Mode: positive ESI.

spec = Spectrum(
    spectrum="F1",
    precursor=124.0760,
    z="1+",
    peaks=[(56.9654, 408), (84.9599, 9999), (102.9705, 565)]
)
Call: Tentative composition C7H10NO+. A better scan would help confirm this. Some main peaks are unassigned, so the spectrum may be mixed. Elutes at 1.8 min.

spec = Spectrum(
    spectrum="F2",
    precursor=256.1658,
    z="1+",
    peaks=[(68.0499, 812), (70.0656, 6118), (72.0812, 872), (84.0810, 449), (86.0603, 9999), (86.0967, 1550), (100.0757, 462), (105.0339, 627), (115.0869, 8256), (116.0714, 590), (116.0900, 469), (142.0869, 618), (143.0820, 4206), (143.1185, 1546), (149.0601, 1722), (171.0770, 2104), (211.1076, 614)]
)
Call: Tentative composition C12H22N3O3+. Elutes at 1.8 min.
Assigned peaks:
211.1076 = C10H15N2O3+ (C2H7N lost)
171.0770 = C7H11N2O3+ (C5H11N lost)
149.0601 = C9H9O2+
143.1185 = C7H15N2O+
143.0820 = C6H11N2O2+
142.0869 = C7H12NO2+
116.0714 = C5H10NO2+
115.0869 = C5H11N2O+
105.0339 = C7H5O+
100.0757 = C5H10NO+
86.0967 = C5H12N+
86.0603 = C4H8NO+
84.0810 = C5H10N+
72.0812 = C4H10N+
70.0656 = C4H8N+
68.0499 = C4H6N+

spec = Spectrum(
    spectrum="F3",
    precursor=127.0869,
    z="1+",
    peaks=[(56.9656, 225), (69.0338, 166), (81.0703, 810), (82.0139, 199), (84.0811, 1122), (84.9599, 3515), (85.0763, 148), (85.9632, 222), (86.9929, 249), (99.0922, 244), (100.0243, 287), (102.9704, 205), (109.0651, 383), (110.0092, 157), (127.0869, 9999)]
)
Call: Tentative composition C6H11N2O+. Elutes at 1.6 min.

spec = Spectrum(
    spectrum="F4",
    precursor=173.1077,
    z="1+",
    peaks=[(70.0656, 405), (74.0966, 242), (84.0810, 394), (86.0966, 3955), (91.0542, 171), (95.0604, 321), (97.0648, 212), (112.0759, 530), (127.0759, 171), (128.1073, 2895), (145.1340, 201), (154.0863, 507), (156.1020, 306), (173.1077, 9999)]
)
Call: Tentative composition C11H13N2+. Elutes at 1.6 min.

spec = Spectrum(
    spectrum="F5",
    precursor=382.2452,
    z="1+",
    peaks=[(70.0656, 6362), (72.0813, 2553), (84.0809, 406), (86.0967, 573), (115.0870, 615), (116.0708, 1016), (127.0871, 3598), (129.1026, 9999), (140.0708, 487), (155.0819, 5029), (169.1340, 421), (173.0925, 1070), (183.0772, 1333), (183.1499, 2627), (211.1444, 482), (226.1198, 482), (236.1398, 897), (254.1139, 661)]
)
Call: Ion C18H32N5O4+, likely [M+H]+ of C18H31N5O4; structure open. Elutes at 1.8 min.
Assigned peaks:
254.1139 = C11H16N3O4+
236.1398 = C12H18N3O2+
226.1198 = C10H16N3O3+
211.1444 = C11H19N2O2+
183.1499 = C10H19N2O+
183.0772 = C8H11N2O3+
173.0925 = C7H13N2O3+
169.1340 = C9H17N2O+
155.0819 = C7H11N2O2+
140.0708 = C7H10NO2+
129.1026 = C6H13N2O+
127.0871 = C6H11N2O+
116.0708 = C5H10NO2+
115.0870 = C5H11N2O+
86.0967 = C5H12N+
84.0809 = C5H10N+
72.0813 = C4H10N+
70.0656 = C4H8N+

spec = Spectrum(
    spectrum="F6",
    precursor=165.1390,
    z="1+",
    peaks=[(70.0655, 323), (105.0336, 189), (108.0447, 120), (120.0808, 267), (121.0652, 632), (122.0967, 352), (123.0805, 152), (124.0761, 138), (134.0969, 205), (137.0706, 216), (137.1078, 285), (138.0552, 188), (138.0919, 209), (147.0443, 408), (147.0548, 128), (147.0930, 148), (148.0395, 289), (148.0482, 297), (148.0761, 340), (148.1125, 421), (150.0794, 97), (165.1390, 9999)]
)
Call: Tentative composition C10H17N2+. Elutes at 1.5 min.

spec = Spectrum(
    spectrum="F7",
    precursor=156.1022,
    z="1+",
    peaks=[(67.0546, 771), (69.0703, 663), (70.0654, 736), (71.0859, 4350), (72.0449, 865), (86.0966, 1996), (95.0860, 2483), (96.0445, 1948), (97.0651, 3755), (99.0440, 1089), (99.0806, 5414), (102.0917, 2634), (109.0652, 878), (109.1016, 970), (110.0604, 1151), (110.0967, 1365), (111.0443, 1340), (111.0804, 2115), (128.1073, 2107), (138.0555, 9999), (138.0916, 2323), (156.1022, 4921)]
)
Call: Ion C8H14NO2+, likely [M+H]+ of C8H13NO2; structure open. Elutes at 1.8 min.
Assigned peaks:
156.1022 = precursor
138.0916 = C8H12NO+ (H2O lost)
128.1073 = C7H14NO+ (CO lost)
111.0804 = C7H11O+ (CH3NO lost)
111.0443 = C6H7O2+ (C2H7N lost)
110.0967 = C7H12N+ (CH2O2 lost)
110.0604 = C6H8NO+ (C2H6O lost)
109.0652 = C7H9O+ (CH5NO lost)
102.0917 = C5H12NO+ (C3H2O lost)
99.0806 = C6H11O+ (C2H3NO lost)
99.0440 = C5H7O2+ (C3H7N lost)
97.0651 = C6H9O+ (C2H5NO lost)
96.0445 = C5H6NO+ (C3H8O lost)
95.0860 = C7H11+ (CH3NO2 lost)
86.0966 = C5H12N+ (C3H2O2 lost)
72.0449 = C3H6NO+ (C5H8O lost)
71.0859 = C5H11+ (C3H3NO2 lost)
70.0654 = C4H8N+ (C4H6O2 lost)
69.0703 = C5H9+ (C3H5NO2 lost)
67.0546 = C5H7+ (C3H7NO2 lost)

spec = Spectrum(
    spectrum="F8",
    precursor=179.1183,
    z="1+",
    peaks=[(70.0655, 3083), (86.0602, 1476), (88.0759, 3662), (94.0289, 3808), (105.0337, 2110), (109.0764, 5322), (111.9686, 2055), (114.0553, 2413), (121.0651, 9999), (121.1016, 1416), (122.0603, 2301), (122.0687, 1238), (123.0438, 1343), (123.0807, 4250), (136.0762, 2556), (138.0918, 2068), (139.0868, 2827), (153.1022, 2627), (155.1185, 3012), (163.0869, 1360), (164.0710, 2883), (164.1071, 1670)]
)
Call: Tentative composition C10H15N2O+. Elutes at 1.8 min.
Assigned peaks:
163.0869 = C9H11N2O+ (CH4 lost)
153.1022 = C8H13N2O+ (C2H2 lost)
139.0868 = C7H11N2O+ (C3H4 lost)
138.0918 = C8H12NO+ (C2H3N lost)
136.0762 = C8H10NO+ (C2H5N lost)
122.0603 = C7H8NO+ (C3H7N lost)
121.1016 = C9H13+ (CH2N2O lost)
121.0651 = C8H9O+ (C2H6N2 lost)
109.0764 = C6H9N2+ (C4H6O lost)
105.0337 = C7H5O+ (C3H10N2 lost)
94.0289 = C5H4NO+ (C5H11N lost)
88.0759 = C4H10NO+ (C6H5N lost)
86.0602 = C4H8NO+ (C6H7N lost)
70.0655 = C4H8N+

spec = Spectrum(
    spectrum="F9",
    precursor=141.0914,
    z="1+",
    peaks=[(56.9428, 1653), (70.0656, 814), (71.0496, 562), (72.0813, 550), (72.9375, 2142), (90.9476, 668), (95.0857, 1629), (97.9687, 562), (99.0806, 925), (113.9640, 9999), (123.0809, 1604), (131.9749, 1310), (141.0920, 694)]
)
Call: Ion C8H13O2+, likely [M+H]+ of C8H12O2; structure open. Some main peaks are unassigned, so the spectrum may be mixed. Elutes at 1.7 min.

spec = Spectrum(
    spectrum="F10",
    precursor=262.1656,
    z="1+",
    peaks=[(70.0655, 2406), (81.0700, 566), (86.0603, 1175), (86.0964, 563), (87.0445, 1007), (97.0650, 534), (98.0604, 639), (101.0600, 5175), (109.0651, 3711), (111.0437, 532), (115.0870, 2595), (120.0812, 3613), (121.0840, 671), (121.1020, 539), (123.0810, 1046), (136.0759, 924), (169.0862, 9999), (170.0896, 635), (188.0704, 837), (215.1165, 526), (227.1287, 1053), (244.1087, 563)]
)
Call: Tentative composition C12H24NO5+. Elutes at 1.6 min.
Assigned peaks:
227.1287 = C12H19O4+ (H2O + NH3 lost)
169.0862 = C9H13O3+ (C3H11NO2 lost)
121.1020 = C9H13+
111.0437 = C6H7O2+
109.0651 = C7H9O+
101.0600 = C5H9O2+
97.0650 = C6H9O+
87.0445 = C4H7O2+
81.0700 = C6H9+

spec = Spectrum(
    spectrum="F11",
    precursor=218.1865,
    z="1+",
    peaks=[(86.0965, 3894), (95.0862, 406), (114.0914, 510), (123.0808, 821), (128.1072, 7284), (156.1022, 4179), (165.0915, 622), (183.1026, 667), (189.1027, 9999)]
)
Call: Tentative composition C10H24N3O2+. Some main peaks are unassigned, so the spectrum may be mixed. Elutes at 1.5 min.

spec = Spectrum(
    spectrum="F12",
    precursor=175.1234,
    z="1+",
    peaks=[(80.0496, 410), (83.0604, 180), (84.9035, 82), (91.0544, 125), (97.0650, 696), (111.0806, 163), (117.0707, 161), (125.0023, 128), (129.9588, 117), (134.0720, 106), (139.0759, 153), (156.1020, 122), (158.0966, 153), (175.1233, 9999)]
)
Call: Ion formula C11H15N2+; adduct and structure open. Elutes at 1.7 min.

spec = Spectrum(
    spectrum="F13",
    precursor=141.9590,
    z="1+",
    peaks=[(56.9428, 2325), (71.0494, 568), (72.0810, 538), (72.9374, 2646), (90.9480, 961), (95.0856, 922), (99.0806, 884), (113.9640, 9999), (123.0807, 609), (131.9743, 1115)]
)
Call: Probably not a sample metabolite as such: iron adduct ion, FeC3H4NO2+. Elutes at 1.7 min.

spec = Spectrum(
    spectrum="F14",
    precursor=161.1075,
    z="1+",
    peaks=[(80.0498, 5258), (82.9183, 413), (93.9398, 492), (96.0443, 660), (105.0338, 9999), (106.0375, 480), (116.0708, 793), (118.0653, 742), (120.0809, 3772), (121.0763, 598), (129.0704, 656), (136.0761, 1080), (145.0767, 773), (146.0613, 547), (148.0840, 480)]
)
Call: Tentative composition C10H13N2+. Some main peaks are unassigned, so the spectrum may be mixed. Elutes at 1.6 min.

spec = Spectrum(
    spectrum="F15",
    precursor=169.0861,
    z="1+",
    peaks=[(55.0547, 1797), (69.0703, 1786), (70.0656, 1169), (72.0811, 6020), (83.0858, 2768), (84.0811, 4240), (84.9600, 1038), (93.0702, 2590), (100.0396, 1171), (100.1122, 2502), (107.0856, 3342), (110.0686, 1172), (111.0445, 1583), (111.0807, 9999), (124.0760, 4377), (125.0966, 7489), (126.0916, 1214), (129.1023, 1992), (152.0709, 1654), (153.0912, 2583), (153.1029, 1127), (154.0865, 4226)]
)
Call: Losses from the precursor: CO2 to 125.0966, C3H2O3 to 83.0858. By mass alone: 125.0966 C8H13O+, 124.0760 C7H10NO+, 111.0807 C7H11O+, 111.0445 C6H7O2+, 107.0856 C8H11+, 100.0396 C4H6NO2+, 93.0702 C7H9+, 83.0858 C6H11+, 69.0703 C5H9+, 55.0547 C4H7+. Elutes at 1.5 min.

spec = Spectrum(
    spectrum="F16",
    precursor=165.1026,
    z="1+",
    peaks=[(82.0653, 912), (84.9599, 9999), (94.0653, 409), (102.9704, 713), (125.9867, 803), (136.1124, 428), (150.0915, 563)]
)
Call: Tentative composition C9H13N2O+. This ion alone may not settle the call. Some main peaks are unassigned, so the spectrum may be mixed. Elutes at 1.8 min.

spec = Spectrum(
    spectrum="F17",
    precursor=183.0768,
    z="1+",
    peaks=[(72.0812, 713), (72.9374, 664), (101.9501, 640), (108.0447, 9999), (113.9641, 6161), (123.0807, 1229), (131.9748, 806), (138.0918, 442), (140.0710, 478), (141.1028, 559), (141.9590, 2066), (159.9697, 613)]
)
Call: Ion C8H11N2O3+, likely [M+H]+ of C8H10N2O3; structure open. Elutes at 1.5 min.
Assigned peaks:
140.0710 = C7H10NO2+ (HNCO lost)
108.0447 = C6H6NO+ (C2H5NO2 lost)

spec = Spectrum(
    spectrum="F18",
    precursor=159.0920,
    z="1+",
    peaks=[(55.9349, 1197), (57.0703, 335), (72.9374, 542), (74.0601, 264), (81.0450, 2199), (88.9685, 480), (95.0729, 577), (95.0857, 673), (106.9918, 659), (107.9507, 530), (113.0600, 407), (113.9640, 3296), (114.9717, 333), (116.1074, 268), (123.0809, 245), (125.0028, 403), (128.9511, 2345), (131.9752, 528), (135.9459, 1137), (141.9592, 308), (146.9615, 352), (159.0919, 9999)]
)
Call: Ion C10H11N2+, likely [M+H]+ of C10H10N2; structure open. Elutes at 1.6 min.

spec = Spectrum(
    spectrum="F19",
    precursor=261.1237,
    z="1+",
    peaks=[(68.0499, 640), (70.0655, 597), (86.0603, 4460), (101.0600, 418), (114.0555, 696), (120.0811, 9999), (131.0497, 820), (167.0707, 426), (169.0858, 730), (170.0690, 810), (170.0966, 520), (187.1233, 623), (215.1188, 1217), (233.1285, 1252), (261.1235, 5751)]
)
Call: [M+H]+ of C14H16N2O3; probably cyclo(-L-Phe-D-6-Hyp), O=C1C(Cc2ccccc2)N=C(O)C2(O)CCCN12 or a near isomer. Class: Carboxylic acids and derivatives. Elutes at 1.6 min.
Ranked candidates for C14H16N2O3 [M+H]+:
cyclo(Phe-4-Hyp), O=C1C(Cc2ccccc2)N=C(O)C2CC(O)CN12 0.30
cyclo(-L-Phe-D-6-Hyp), O=C1C(Cc2ccccc2)N=C(O)C2(O)CCCN12 0.22
O=C1NC(Cc2ccccc2)C(=O)N2CCC(O)C12 0.08
3S-hydroxylcyclo(S-Pro-S-Phe), O=C1NC(Cc2ccccc2)C(=O)N2C(O)CCC12 0.06
not listed 0.34
Assigned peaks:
261.1235 = precursor
233.1285 = C13H17N2O2+ (CO lost)
215.1188 = C13H15N2O+ (CH2O2 lost)
187.1233 = C12H15N2+ (C2H2O3 lost)
170.0966 = C12H12N+ (C2H5NO3 lost)
169.0858 = C9H13O3+ (C5H4N2 lost)
167.0707 = C9H11O3+ (C5H6N2 lost)
131.0497 = C9H7O+
120.0811 = C8H10N+
114.0555 = C5H8NO2+
101.0600 = C5H9O2+
86.0603 = C4H8NO+
70.0655 = C4H8N+
68.0499 = C4H6N+

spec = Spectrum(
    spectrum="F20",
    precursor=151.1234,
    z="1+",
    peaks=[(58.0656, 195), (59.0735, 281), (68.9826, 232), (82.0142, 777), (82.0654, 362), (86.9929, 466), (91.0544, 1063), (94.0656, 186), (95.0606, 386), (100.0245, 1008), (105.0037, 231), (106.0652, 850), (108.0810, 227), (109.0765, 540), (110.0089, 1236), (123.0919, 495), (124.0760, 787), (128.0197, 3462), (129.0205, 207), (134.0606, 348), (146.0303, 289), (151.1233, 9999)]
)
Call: Tentative composition C9H15N2+. A better scan would help confirm this. Elutes at 1.8 min.

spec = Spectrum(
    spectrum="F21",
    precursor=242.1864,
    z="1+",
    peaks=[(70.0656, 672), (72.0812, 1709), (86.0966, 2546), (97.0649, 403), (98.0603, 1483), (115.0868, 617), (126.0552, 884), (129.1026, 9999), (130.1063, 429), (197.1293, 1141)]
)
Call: Ion formula C12H24N3O2+; adduct and structure open. A better scan would help confirm this. Elutes at 1.6 min.
Ranked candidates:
isoleucyl-lysine, CCC(C)C(N)C(=O)NC(CCCCN)C(=O)O as [M+H-H2O]+ 0.08
3-(4-aminobutyl)-6-(2-methylpropyl)piperazine-2,5-dione, CC(C)CC1NC(=O)C(CCCCN)NC1=O as [M+H]+ 0.07
not listed 0.85
Assigned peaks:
197.1293 = C10H17N2O2+ (C2H7N lost)
129.1026 = C6H13N2O+
126.0552 = C6H8NO2+
115.0868 = C5H11N2O+
98.0603 = C5H8NO+
97.0649 = C6H9O+
86.0966 = C5H12N+
72.0812 = C4H10N+
70.0656 = C4H8N+

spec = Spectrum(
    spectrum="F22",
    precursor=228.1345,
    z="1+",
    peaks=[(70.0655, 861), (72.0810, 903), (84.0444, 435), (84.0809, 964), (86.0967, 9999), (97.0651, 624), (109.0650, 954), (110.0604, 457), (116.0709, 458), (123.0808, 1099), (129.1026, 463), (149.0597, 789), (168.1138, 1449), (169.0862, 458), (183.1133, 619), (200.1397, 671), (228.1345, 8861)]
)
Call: Tentative composition C10H18N3O3+. This ion alone may not settle the call. Elutes at 1.7 min.
Assigned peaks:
228.1345 = precursor
200.1397 = C9H18N3O2+ (CO lost)
183.1133 = C9H15N2O2+ (CH3NO lost)
169.0862 = C9H13O3+ (CH5N3 lost)
168.1138 = C8H14N3O+ (C2H4O2 lost)
149.0597 = C9H9O2+ (CH9N3O lost)
129.1026 = C6H13N2O+ (C4H5NO2 lost)
116.0709 = C5H10NO2+
110.0604 = C6H8NO+
109.0650 = C7H9O+
97.0651 = C6H9O+
86.0967 = C5H12N+
84.0809 = C5H10N+
84.0444 = C4H6NO+
72.0810 = C4H10N+
70.0655 = C4H8N+

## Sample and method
Species: Homo sapiens
Mass spectrometer: Q Exactive
Treatment: hydrogen peroxide bleaching
Method: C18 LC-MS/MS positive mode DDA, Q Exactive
Material: tooth crown (enamel and dentin)
Project: phase 3 300 human teeth samples
